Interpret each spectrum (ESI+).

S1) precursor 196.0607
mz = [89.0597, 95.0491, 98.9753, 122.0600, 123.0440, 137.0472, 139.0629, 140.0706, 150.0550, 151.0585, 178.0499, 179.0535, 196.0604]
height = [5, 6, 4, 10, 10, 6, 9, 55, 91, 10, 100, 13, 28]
[M+H]+ of C9H9NO4; best candidate, uncertain: 2-Hydroxy-7-methoxy-2H-1,4-benzoxazin-3(4H)-one, COc1ccc2c(c1)OC(O)C(=O)N2. (p = 0.52). Retention 35 s.
Peak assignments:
- 196.0604 = C9H10NO4+ (precursor)
- 178.0499 = C9H8NO3+ (loss of H2O)
- 150.0550 = C8H8NO2+ (loss of CH2O2)
- 140.0706 = C7H10NO2+ (loss of C2O2)
- 123.0440 = C7H7O2+ (loss of C2H3NO2)
- 122.0600 = C7H8NO+ (loss of C2H2O3)
- 95.0491 = C6H7O+ (loss of C3H3NO3)
Possible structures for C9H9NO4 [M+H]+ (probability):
- 2-Hydroxy-7-methoxy-2H-1,4-benzoxazin-3(4H)-one, COc1ccc2c(c1)OC(O)C(=O)N2, p=0.52
- something else, p=0.48

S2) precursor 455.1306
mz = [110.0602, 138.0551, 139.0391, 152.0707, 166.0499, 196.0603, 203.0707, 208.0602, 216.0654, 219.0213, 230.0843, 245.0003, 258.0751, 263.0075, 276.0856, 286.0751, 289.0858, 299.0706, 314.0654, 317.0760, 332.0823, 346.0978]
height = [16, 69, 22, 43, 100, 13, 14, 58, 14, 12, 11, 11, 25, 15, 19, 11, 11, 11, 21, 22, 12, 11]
Ion formula probably C19H23N2O11+. (p = 0.59). Retention 38 s.
Peak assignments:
- 317.0760 = C15H13N2O6+ (loss of C4H10O5)
- 314.0654 = C16H12NO6+ (loss of C3H11NO5)
- 299.0706 = C8H15N2O10+ (loss of C11H8O)
- 286.0751 = C18H10N2O2+•
- 276.0856 = C14H14NO5+ (loss of C5H9NO6)
- 258.0751 = C14H12NO4+ (loss of C5H11NO7)
- 230.0843 = C16H10N2+•
- 216.0654 = C12H10NO3+
- 208.0602 = C10H10NO4+
- 203.0707 = C12H11O3+
- 196.0603 = C9H10NO4+
- 166.0499 = C8H8NO3+
- 152.0707 = C8H10NO2+
- 139.0391 = C7H7O3+
- 138.0551 = C7H8NO2+
- 110.0602 = C6H8NO+

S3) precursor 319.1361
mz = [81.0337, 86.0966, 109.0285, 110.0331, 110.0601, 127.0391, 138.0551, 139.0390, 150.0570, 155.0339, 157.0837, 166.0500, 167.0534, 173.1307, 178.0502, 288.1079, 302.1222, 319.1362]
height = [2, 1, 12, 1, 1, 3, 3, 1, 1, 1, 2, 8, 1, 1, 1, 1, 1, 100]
C12H24NaO8+; most likely C12H24O8 as [M+Na]+. No structure assigned. A better scan would help confirm this. (p = 0.76). Retention 34 s.
Peak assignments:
- 319.1362 = C12H24NaO8+ (precursor)
- 157.0837 = C6H14NaO3+ (loss of C6H10O5)
- 155.0339 = C7H7O4+ (loss of C5H17NaO4)
- 139.0390 = C7H7O3+ (loss of C5H17NaO5)
- 127.0391 = C6H7O3+ (loss of C6H17NaO5)
- 109.0285 = C6H5O2+
- 81.0337 = C5H5O+

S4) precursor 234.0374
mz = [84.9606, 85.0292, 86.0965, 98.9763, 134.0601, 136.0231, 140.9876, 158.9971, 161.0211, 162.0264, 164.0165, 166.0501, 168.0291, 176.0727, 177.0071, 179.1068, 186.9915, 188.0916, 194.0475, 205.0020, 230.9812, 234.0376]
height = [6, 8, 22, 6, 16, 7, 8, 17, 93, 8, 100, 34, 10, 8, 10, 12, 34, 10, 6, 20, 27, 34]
Ion formula C9H9NNaO5+; adduct and structure open. Another ion of the same compound would help confirm this. Some main peaks are unassigned, so the spectrum may be mixed. Retention 39 s.

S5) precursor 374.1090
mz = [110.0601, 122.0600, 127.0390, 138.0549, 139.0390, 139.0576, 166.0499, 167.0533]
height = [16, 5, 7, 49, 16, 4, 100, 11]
Likely DIMBOA + O-Hex, COc1ccc2c(c1)OC(OC1OC(CO)C(O)C(O)C1O)C(=O)N2O or a close isomer (C15H19NO10, [M+H]+). (p = 0.72). Retention 35 s.
Peak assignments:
- 166.0499 = C8H8NO3+
- 139.0390 = C7H7O3+
- 138.0549 = C7H8NO2+
- 127.0390 = C6H7O3+
- 122.0600 = C7H8NO+
- 110.0601 = C6H8NO+
Possible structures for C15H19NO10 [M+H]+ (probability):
- DIMBOA + O-Hex, COc1ccc2c(c1)OC(OC1OC(CO)C(O)C(O)C1O)C(=O)N2O, p=0.72
- COc1ccc2c(c1)ON(O)C(=O)C2OC1OC(CO)C(O)C(O)C1O, p=0.07
- something else, p=0.21

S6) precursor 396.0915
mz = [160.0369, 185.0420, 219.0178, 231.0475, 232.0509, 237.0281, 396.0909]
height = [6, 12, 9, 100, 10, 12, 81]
Likely DIMBOA + O-Hex, COc1ccc2c(c1)OC(OC1OC(CO)C(O)C(O)C1O)C(=O)N2O or a close isomer (C15H19NO10, [M+Na]+). Class: Organooxygen compounds. (p = 0.87). Retention 34 s.
Peak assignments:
- 396.0909 = C15H19NNaO10+ (precursor)
- 231.0475 = C7H12NaO7+ (loss of C8H7NO3)
- 185.0420 = C6H10NaO5+
- 160.0369 = C7H7NNaO2+
Possible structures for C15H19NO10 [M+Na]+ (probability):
- DIMBOA + O-Hex, COc1ccc2c(c1)OC(OC1OC(CO)C(O)C(O)C1O)C(=O)N2O, p=0.87
- something else, p=0.13

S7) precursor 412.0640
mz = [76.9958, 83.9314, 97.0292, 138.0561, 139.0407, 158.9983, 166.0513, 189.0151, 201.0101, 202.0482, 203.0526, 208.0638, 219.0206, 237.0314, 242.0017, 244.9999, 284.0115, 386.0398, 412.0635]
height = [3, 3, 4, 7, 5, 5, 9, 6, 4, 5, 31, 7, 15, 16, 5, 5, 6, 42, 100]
Ion formula C15H19KNO10+; adduct and structure open. Another ion of the same compound would help confirm this. Retention 38 s.

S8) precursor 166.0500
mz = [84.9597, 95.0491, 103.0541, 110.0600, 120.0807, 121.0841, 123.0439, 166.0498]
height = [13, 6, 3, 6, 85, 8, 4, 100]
Ion formula probably C8H8NO3+. A better scan would help confirm this. Retention 35 s.

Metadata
Source: Zea mays
Acquired on: Q-Exactive
Preparation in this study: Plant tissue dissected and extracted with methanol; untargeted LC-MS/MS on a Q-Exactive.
Material: corn plant tissue
Treatment: untreated control
Extract: methanol
Title: Corn-Bacillus Interaction V
